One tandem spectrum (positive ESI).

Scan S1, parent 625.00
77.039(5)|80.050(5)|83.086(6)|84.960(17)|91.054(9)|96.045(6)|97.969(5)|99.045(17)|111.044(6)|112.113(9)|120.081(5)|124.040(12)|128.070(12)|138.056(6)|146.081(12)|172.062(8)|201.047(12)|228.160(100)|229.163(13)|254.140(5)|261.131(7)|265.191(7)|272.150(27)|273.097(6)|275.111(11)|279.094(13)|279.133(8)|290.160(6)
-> Likely inorganic or metal-containing ion. This scan alone may not settle the call. RT = 2.6 min

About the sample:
Source given for the study: cover crops
Preparation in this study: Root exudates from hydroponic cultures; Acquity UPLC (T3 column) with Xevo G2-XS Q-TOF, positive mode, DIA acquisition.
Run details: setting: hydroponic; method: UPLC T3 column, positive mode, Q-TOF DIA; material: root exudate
Title: CoverCrop RootExudates LCMS/MS DIA
